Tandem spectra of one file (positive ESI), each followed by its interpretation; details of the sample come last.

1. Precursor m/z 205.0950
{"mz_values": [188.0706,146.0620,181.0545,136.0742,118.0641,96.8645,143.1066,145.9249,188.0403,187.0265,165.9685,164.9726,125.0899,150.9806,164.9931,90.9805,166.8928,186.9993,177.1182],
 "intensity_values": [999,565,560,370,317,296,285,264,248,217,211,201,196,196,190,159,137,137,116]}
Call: Composition C11H13N2O2+; not identified further. This scan alone may not settle the call. Much of the strong signal is not assigned to this ion. Elutes at 96 s.

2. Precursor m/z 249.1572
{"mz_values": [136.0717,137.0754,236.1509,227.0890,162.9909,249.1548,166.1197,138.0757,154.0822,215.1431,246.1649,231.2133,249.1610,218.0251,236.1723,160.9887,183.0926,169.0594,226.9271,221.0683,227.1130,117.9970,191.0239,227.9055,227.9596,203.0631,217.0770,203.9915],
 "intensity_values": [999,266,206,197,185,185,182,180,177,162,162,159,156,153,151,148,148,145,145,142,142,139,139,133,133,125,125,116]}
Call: Best ion formula, uncertain: C12H22N2NaO2+. This scan alone may not settle the call. Much of the strong signal is not assigned to this ion. Elutes at 94 s.

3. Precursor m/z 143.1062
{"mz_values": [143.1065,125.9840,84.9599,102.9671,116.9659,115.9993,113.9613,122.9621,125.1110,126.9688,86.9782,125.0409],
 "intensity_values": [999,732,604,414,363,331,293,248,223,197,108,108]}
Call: Best ion formula, uncertain: C8H15O2+. This scan alone may not settle the call. Much of the strong signal is not assigned to this ion. Elutes at 59 s.

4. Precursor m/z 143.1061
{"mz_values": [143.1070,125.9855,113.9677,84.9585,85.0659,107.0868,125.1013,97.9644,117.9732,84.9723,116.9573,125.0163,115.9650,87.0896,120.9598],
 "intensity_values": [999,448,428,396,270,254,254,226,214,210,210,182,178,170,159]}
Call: Best ion formula, uncertain: C8H15O2+. This scan alone may not settle the call. Much of the strong signal is not assigned to this ion. Elutes at 97 s.

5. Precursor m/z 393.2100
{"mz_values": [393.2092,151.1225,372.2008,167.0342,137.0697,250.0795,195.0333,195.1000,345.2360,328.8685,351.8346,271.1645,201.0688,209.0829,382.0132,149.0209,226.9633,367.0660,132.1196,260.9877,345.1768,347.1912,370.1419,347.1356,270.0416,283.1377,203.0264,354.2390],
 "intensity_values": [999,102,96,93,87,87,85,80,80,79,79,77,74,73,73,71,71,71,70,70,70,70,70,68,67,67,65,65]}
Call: Best ion formula, uncertain: C16H34NaO9+. This ion alone may not settle the call. Elutes at 147 s.

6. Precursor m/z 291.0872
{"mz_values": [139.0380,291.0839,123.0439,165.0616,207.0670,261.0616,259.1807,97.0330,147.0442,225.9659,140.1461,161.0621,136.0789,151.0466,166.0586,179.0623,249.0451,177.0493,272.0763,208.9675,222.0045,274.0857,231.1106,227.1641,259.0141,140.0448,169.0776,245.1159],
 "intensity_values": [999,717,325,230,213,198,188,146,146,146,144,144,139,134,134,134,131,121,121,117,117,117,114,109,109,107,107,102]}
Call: Composition C15H15O6+; not identified further. Elutes at 136 s.

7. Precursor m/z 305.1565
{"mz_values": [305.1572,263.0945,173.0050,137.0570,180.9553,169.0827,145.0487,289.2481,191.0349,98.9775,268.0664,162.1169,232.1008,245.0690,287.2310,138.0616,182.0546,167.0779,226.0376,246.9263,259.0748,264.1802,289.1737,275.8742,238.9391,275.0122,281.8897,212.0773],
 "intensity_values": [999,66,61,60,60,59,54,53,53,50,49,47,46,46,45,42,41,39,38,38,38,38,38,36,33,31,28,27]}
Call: Best ion formula, uncertain: C12H26NaO7+. This ion alone may not settle the call. Elutes at 132 s.

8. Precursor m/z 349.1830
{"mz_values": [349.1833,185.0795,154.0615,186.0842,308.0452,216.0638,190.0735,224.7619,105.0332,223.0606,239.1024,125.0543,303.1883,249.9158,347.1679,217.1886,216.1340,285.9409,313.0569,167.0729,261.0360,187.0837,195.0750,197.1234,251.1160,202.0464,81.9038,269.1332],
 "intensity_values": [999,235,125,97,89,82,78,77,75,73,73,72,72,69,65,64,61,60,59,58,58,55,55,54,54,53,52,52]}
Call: Best ion formula, uncertain: C14H30NaO8+. This ion alone may not settle the call. Elutes at 140 s.

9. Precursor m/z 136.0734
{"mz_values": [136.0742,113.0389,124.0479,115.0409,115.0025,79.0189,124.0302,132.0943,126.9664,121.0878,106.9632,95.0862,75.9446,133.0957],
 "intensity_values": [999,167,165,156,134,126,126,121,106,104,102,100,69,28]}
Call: Best ion formula, uncertain: C6H11NNaO+. This ion alone may not settle the call. Elutes at 66 s.

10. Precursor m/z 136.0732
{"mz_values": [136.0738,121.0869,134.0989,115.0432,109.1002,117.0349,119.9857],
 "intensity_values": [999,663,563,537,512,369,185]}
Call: Best ion formula, uncertain: C6H11NNaO+. This ion alone may not settle the call. Elutes at 138 s.

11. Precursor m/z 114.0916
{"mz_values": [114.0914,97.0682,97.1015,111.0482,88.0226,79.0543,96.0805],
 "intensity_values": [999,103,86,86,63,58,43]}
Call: C6H12NO+; most likely C6H11NO as [M+H]+. No structure assigned. Elutes at 132 s.

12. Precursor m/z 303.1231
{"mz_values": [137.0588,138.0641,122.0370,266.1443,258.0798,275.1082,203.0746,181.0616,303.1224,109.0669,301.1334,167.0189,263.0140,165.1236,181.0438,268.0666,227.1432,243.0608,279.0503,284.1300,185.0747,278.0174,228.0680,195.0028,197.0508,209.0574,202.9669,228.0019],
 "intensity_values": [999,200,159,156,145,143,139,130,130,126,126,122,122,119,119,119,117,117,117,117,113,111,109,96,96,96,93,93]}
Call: Best ion formula, uncertain: C17H19O5+. This scan alone may not settle the call. Much of the strong signal is not assigned to this ion. Elutes at 138 s.

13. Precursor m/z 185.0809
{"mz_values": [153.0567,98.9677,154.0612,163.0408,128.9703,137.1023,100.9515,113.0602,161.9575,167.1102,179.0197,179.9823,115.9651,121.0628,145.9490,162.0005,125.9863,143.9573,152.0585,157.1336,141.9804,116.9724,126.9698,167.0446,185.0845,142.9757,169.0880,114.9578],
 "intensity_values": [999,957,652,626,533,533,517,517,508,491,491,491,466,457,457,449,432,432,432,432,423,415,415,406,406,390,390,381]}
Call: Composition C9H13O4+; not identified further. This scan alone may not settle the call. Much of the strong signal is not assigned to this ion. Elutes at 139 s.

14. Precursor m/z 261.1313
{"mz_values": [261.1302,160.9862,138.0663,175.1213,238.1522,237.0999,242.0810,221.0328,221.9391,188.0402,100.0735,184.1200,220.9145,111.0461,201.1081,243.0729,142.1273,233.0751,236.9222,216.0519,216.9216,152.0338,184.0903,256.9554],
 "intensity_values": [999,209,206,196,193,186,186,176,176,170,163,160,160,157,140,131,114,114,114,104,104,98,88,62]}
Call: Best ion formula, uncertain: C10H22NaO6+. This ion alone may not settle the call. Much of the strong signal is not assigned to this ion. Elutes at 118 s.

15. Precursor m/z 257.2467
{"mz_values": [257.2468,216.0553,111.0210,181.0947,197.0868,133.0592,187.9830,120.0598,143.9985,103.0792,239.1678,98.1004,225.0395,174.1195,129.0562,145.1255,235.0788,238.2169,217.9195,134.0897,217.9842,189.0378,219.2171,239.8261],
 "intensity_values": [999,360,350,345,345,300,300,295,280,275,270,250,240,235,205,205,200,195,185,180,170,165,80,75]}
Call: Best ion formula, uncertain: C16H33O2+. This scan alone may not settle the call. Much of the strong signal is not assigned to this ion. Elutes at 104 s.

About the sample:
Sample origin: Homo sapiens
Acquired on: maXis
Sample metadata: material: phone surface swab; method: maXis Impact, ESI positive; extract: ethanol-water (1:1); time: 4 months after first collection (Time2)
Data set: Trace detection 10 volunteers 4 months later Time2
Accession: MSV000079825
